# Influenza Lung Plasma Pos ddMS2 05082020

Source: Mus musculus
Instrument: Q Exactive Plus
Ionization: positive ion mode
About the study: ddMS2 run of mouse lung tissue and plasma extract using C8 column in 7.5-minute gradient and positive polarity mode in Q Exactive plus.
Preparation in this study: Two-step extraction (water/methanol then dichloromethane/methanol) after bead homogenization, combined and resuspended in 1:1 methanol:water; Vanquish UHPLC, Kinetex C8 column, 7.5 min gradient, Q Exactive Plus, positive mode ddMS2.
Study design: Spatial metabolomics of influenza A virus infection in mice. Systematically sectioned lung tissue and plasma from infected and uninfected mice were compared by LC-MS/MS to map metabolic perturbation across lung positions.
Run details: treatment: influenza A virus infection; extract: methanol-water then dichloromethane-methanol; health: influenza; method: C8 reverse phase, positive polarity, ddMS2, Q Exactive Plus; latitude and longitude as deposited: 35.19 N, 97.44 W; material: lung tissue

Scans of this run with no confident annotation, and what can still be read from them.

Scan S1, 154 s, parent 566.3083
(60.082 588) = C3H10N+
(71.074 208)
(86.097 2974) = C5H12N+
(98.985 241)
(104.108 202)
(125.000 1852)
(184.074 10000)
(566.310 1365) = C24H50NNaO10P+ (precursor)
-> Ion formula probably C24H50NNaO10P+. Another ion of the same compound would help confirm this. Confidence 0.70.

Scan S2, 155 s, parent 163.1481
(55.055 1041) = C4H7+
(57.071 1511) = C4H9+
(67.055 987) = C5H7+
(69.071 1225) = C5H9+
(79.055 2920) = C6H7+
(80.946 2549)
(81.071 3049) = C6H9+
(83.086 873) = C6H11+
(91.055 1802) = C7H7+
(93.071 4336) = C7H9+
(95.050 723)
(95.086 2211) = C7H11+
(98.956 847)
(105.070 694) = C8H9+
(107.050 859)
(107.086 5713) = C8H11+
(116.967 4565)
(117.070 1672)
(121.066 765)
(121.102 4048) = C9H13+
(121.957 825)
(135.081 761)
(135.117 981) = C10H15+
(139.983 10000)
(140.030 2932)
(145.065 1190)
(145.102 1068)
(163.149 7202) = C12H19+ (precursor)
-> Composition C12H19+; not identified further. Confidence 0.96.

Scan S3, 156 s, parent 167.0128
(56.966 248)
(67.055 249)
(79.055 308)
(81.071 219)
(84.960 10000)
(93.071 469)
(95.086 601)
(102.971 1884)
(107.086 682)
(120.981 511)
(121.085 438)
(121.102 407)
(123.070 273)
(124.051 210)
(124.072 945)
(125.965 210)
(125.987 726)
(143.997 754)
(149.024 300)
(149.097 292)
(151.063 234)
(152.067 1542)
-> Reads as calcium adduct ion (CaC5H7N2O2+). This scan alone may not settle the call. Confidence 0.74.

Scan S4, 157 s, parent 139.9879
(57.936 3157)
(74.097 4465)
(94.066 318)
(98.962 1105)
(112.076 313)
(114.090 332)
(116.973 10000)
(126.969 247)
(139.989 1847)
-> Likely inorganic or metal-containing ion. This scan alone may not settle the call. Confidence 0.78.

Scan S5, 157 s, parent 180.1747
(55.055 511) = C4H7+
(56.966 441)
(57.071 223) = C4H9+
(67.055 429) = C5H7+
(69.071 518) = C5H9+
(70.066 262) = C4H8N+
(72.082 248) = C4H10N+
(79.055 743) = C6H7+
(81.071 1230) = C6H9+
(82.066 366) = C5H8N+
(83.086 221) = C6H11+
(84.082 495) = C5H10N+
(93.071 842) = C7H9+
(95.086 895) = C7H11+
(96.082 680) = C6H10N+
(97.102 207) = C7H13+
(98.097 302) = C6H12N+
(100.113 236) = C6H14N+
(107.086 857) = C8H11+
(109.102 266) = C8H13+
(110.097 438) = C7H12N+
(120.045 1340)
(121.102 488) = C9H13+
(124.113 519) = C8H14N+
(135.117 235) = C10H15+
(138.128 279) = C9H16N+
(163.149 549) = C12H19+
(180.175 10000) = C12H22N+ (precursor)
-> Composition C12H22N+; not identified further. Confidence 0.97.

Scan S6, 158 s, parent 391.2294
(57.071 1055) = C4H9+
(69.046 254)
(70.049 341)
(71.086 1262) = C5H11+
(107.050 392)
(121.029 351)
(149.024 10000) = C8H5O3+
(167.034 1174) = C8H7O4+
(177.089 9399)
(207.100 3962)
(221.115 377)
(245.112 215)
(253.141 284)
(283.152 3567)
(301.163 370)
(373.200 341)
-> [M+H]+ of C15H30N6O6, probably Hexa(methoxymethyl)melamine, COCN(COC)c1nc(N(COC)COC)nc(N(COC)COC)n1. Confidence 0.77.
Chance of each structure for C15H30N6O6 [M+H]+: Hexa(methoxymethyl)melamine, COCN(COC)c1nc(N(COC)COC)nc(N(COC)COC)n1, p=77% | other, p=23%

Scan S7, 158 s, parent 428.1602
(65.039 281)
(91.055 829) = C7H7+
(97.040 711) = C4H5N2O+
(107.050 468) = C7H7O+
(111.044 231)
(118.066 404) = C8H8N+
(119.049 236)
(121.029 8350) = C7H5O2+
(130.066 870) = C9H8N+
(134.060 239)
(169.076 583) = C11H9N2+
(186.103 491) = C11H12N3+
(214.098 4709) = C12H12N3O+
(248.108 744) = C17H14NO+
(291.113 1384) = C18H15N2O2+
(308.140 10000) = C18H18N3O2+
(410.150 216)
(428.160 2676) = C25H22N3O4+ (precursor)
-> Ion C25H22N3O4+, likely [M+H]+ of C25H21N3O4; structure open. Confidence 0.82.

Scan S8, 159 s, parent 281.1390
(55.055 482) = C4H7+
(57.071 562) = C4H9+
(67.055 536) = C5H7+
(69.071 599) = C5H9+
(71.086 287) = C5H11+
(79.055 431) = C6H7+
(81.071 962) = C6H9+
(83.086 324) = C6H11+
(91.055 472) = C7H7+
(93.071 488) = C7H9+
(95.050 385) = C6H7O+
(95.086 812) = C7H11+
(105.034 267) = C7H5O+
(105.071 332) = C8H9+
(107.086 317) = C8H11+
(109.102 425) = C8H13+
(123.081 453) = C8H11O+
(137.097 375) = C9H13O+
(174.075 556)
(175.078 833)
(176.080 461)
(181.134 386)
(201.086 497)
(202.089 1781)
(203.090 986)
(245.155 316)
(263.166 622)
(281.139 10000) = C15H21O5+ (precursor)
-> Ion formula probably C15H21O5+. Another ion of the same compound would help confirm this. Confidence 0.72.

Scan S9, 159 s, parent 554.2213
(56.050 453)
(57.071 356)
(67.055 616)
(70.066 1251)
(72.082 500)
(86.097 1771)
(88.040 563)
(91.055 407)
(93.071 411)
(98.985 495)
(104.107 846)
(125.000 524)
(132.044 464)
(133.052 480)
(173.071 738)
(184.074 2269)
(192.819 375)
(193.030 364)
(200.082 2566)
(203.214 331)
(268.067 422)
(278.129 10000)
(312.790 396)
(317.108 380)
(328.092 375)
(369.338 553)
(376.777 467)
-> Fragments with one fitting formula: 104.107 C5H14NO+, 88.040 C3H6NO2+, 86.097 C5H12N+, 70.066 C4H8N+, 67.055 C5H7+.

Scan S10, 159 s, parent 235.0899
(55.019 2242) = C3H3O+
(57.071 404) = C4H9+
(67.055 490) = C5H7+
(79.055 485) = C6H7+
(81.034 332) = C5H5O+
(81.071 473) = C6H9+
(91.055 491) = C7H7+
(93.071 700) = C7H9+
(95.050 325) = C6H7O+
(104.017 1437) = C3H6NOS+
(105.071 637) = C8H9+
(107.086 425) = C8H11+
(112.113 511)
(119.086 572) = C9H11+
(122.097 823) = C8H12N+
(129.139 333)
(132.081 1094) = C9H10N+
(135.081 452) = C9H11O+
(143.086 392) = C11H11+
(147.092 386) = C9H11N2+
(161.096 360) = C11H13O+
(161.133 354)
(164.053 1023) = C9H10NS+
(175.112 314) = C12H15O+
(181.080 5356) = C9H13N2S+
(189.128 686)
(217.123 365)
(235.091 10000) = C12H15N2OS+ (precursor)
-> Ion C12H15N2OS+, likely [M+H]+ of C12H14N2OS; structure open. Confidence 0.71.
Chance of each structure for C12H14N2OS [M+H]+: 2-(2,6-dimethylphenyl)imino-1,3-thiazinan-4-one, Cc1cccc(C)c1N=C1NC(=O)CCS1, p=28% | 2-(2,4-dimethylphenyl)imino-1,3-thiazinan-4-one, Cc1ccc(N=C2NC(=O)CCS2)c(C)c1, p=18% | other, p=54%

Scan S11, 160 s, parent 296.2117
(55.055 206) = C4H7+
(57.071 188) = C4H9+
(67.055 294) = C5H7+
(69.071 163) = C5H9+
(69.904 412)
(79.055 266) = C6H7+
(81.071 366) = C6H9+
(85.029 171)
(91.055 201) = C7H7+
(95.086 289) = C7H11+
(107.050 238)
(109.102 181) = C8H13+
(122.097 309) = C8H12N+
(134.037 1112)
(139.988 241)
(147.092 1309) = C9H11N2+
(150.128 304) = C10H16N+
(175.124 784) = C11H15N2+
(203.996 193)
(236.022 268)
(252.150 1239) = C16H18N3+
(254.034 213)
(264.017 241)
(266.168 233) = C17H20N3+
(278.219 174)
(280.180 161)
(282.027 252)
(296.213 10000) = C19H26N3+ (precursor)
-> Ion formula probably C19H26N3+. Confidence 0.69.
Chance of each structure for C19H25N3 [M+H]+: CCNc1ccc(C(=N)c2ccc(N(CC)CC)cc2)cc1 (in silico), p=12% | CCN(CC)c1ccc(C(=N)c2ccc(N(C)C)cc2)cc1, p=6% | other, p=82%

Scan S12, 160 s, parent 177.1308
(57.071 10000) = C4H9+
(65.006 572) = CH5OS+
(71.086 8003) = C5H11+
(79.055 434)
(81.071 269)
(91.055 558)
(93.071 529)
(94.901 215)
(95.086 323)
(103.055 349)
(105.071 265)
(107.050 512)
(107.086 450)
(115.055 446)
(117.070 3494)
(121.102 427)
(131.086 1459)
(133.065 229)
(135.081 410)
(135.927 333)
(142.078 381)
(149.096 232)
(153.938 475)
(159.081 714)
(161.096 466)
(177.131 5513) = C9H21OS+ (precursor)
-> Ion C9H21OS+, likely [M+H]+ of C9H20OS; structure open. Confidence 0.90.

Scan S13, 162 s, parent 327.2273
(57.071 1075) = C4H9+
(71.086 1203) = C5H11+
(72.082 385)
(79.055 454) = C6H7+
(81.071 1603) = C6H9+
(109.065 649) = C7H9O+
(152.071 6504) = C8H10NO2+
(180.066 10000)
(198.077 759) = C9H12NO4+
(310.202 1159) = C17H28NO4+
(310.311 202)
-> Ion C17H31N2O4+, likely [M+NH4]+ of C17H27NO4; structure open. Confidence 0.85.

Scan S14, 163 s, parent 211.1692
(55.055 4297) = C4H7+
(57.071 3164) = C4H9+
(67.055 5537) = C5H7+
(69.071 3438) = C5H9+
(71.050 971) = C4H7O+
(79.055 1425) = C6H7+
(81.071 6123) = C6H9+
(83.086 3518) = C6H11+
(85.065 790) = C5H9O+
(91.055 2006) = C7H7+
(93.071 2634) = C7H9+
(95.086 10000) = C7H11+
(97.065 1326) = C6H9O+
(97.102 2218) = C7H13+
(105.071 1616) = C8H9+
(107.086 1361) = C8H11+
(109.102 5024) = C8H13+
(111.081 886) = C7H11O+
(119.086 2328)
(121.102 783) = C9H13+
(133.102 2778) = C10H13+
(137.097 880) = C9H13O+
(147.117 1254) = C11H15+
(149.133 925) = C11H17+
(151.149 1097) = C11H19+
(175.149 4739) = C13H19+
(193.160 2258) = C13H21O+
(211.169 1672) = C13H23O2+ (precursor)
-> Likely the lipid FA 13:1;O (C13H24O3, [M+H-H2O]+). Confidence 0.74.

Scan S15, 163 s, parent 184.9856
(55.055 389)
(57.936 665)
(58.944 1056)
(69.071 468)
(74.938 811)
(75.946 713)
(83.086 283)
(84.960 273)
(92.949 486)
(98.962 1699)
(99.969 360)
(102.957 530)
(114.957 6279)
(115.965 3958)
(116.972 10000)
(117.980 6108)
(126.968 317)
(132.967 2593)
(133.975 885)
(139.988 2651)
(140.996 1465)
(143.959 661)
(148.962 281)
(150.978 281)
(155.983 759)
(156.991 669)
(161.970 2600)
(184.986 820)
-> Likely inorganic or metal-containing ion. Confidence 0.80.

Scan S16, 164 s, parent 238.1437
(67.055 206)
(94.066 233)
(108.081 210)
(109.065 1033) = C7H9O+
(109.102 202)
(119.086 331)
(125.016 619)
(136.112 1440) = C9H14N+
(137.097 470) = C9H13O+
(148.076 381)
(150.128 254)
(178.123 10000) = C11H16NO+
(179.063 203)
(220.089 212)
(238.144 7778) = C13H20NO3+ (precursor)
-> Ion C13H20NO3+, likely [M+H]+ of C13H19NO3; structure open. Confidence 0.88.

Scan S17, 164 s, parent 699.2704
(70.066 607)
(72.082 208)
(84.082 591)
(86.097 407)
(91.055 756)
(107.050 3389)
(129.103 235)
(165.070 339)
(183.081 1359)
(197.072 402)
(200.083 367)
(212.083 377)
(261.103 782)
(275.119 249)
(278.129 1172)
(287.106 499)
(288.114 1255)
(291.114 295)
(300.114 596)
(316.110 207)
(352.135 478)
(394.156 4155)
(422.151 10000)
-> Fragments with one fitting formula: 107.050 C7H7O+, 91.055 C7H7+, 84.082 C5H10N+, 70.066 C4H8N+.

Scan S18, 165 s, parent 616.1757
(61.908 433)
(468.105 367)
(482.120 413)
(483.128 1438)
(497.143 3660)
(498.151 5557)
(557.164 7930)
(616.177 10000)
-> Tentative formulas, best first: C40H26NO6+, score 0.10.

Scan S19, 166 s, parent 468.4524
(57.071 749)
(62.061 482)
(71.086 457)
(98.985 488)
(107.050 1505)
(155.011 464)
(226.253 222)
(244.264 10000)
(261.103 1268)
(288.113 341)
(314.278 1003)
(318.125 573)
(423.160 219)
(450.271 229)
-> Tentative formulas, best first: C28H58N3O2+, score 0.22. Fragments with one fitting formula: 107.050 C7H7O+, 57.071 C4H9+.
